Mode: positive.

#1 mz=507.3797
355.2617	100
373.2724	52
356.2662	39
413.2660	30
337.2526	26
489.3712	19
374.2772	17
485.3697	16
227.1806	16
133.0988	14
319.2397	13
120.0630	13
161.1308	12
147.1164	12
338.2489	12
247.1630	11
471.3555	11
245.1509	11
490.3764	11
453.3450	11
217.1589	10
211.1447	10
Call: Ion formula C29H51N2O5+; adduct and structure open. A better scan would help confirm this. Retention time: 4.7 min.

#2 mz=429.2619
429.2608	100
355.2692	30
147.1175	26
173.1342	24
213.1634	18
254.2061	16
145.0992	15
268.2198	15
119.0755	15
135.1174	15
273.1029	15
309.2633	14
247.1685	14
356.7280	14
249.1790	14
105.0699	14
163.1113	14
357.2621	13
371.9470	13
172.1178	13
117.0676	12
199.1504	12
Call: Best ion formula, uncertain: C24H38NaO5+. A better scan would help confirm this. Retention time: 4.9 min.

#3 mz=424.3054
355.2643	100
373.2730	49
371.2564	31	C24H35O3+ loss of 2 H2O + NH3
389.2667	31	C24H37O4+ loss of H2O + NH3
353.2474	23	C24H33O2+ loss of H9NO3
247.1692	22	C16H23O2+
335.2368	21	C24H31O+ loss of H11NO4
147.1146	19
356.2646	18
161.1330	16	C12H17+
261.1853	14	C17H25O2+
159.1167	14	C12H15+
207.1372	13	C13H19O2+
193.1209	13
133.1005	11	C10H13+
199.1470	11	C15H19+
374.2752	11
213.1638	11	C16H21+
245.1560	10
145.1006	10	C11H13+
195.1366	10	C12H19O2+
173.1316	10	C13H17+
Call: Best ion formula, uncertain: C24H42NO5+. (p = 0.75). Retention time: 5.2 min.

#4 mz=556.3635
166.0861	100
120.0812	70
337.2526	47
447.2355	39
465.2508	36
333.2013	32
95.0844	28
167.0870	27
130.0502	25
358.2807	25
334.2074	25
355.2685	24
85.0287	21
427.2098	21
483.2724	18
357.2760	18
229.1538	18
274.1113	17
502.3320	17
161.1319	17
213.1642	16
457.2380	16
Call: Best ion formula, uncertain: C33H50NO6+. Retention time: 5.2 min.

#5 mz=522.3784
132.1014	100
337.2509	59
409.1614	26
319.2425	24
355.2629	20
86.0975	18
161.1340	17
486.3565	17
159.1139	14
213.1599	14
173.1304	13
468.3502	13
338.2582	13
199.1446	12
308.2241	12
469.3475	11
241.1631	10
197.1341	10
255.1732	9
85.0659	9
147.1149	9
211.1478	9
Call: Ion formula C30H52NO6+; adduct and structure open. A better scan would help confirm this. Some main peaks are unassigned, so the spectrum may be mixed. Retention time: 5.3 min.

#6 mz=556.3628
166.0860	100	C9H12NO2+
120.0803	65	C8H10N+ phenylalanine immonium
337.2529	19	C24H33O+
520.3409	12	C33H46NO4+ loss of 2 H2O
319.2420	10	C24H31+
167.0889	9
502.3294	9	C33H44NO3+ loss of 3 H2O
355.2632	7	C24H35O2+
121.0855	6
338.2552	5
173.1297	5
159.1173	5	C12H15+
213.1650	4
248.1258	4
521.3442	3
103.0526	3
229.1603	3
161.1333	3
241.1590	3
225.1638	3
503.3297	3
239.1779	3
Call: Likely Phe-CA, CC(CCC(=O)NC(Cc1ccccc1)C(=O)O)C1CCC2C3C(O)CC4CC(O)CCC4(C)C3CC(O)C12C (C33H49NO6, [M+H]+). Likely class: Steroids and steroid derivatives. (p = 0.78). Retention time: 5.3 min.
Ranked candidates for C33H49NO6 [M+H]+: Phe-CA, CC(CCC(=O)NC(Cc1ccccc1)C(=O)O)C1CCC2C3C(O)CC4CC(O)CCC4(C)C3CC(O)C12C: 0.78 | something else: 0.22

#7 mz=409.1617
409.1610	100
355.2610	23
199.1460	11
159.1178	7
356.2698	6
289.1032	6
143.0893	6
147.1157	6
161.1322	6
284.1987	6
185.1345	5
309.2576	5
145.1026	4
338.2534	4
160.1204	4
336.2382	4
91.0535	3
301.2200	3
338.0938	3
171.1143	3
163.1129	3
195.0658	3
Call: Best ion formula, uncertain: C22H26NaO6+. Retention time: 5.3 min.

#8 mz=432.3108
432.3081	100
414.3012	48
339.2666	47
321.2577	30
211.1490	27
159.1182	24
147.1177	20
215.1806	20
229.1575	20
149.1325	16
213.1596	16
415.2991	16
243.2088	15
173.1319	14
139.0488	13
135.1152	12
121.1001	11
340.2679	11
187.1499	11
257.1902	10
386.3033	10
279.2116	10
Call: Ion formula C26H42NO4+; adduct and structure open. Possibly formed in the source. Retention time: 5.4 min.

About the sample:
Organism: Mus musculus
Instrument: impact
Study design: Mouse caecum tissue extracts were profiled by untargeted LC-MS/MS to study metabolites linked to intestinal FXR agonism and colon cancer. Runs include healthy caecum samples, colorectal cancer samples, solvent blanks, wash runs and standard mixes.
Run details: health: healthy; method: C18 RP-UHPLC, Bruker Maxis Impact, positive ESI; extract: methanol-water (1:1); material: caecum tissue
Data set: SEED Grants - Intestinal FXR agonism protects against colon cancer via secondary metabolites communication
Keywords: SEED Grants, Mouse, GNPS, Metabolomics
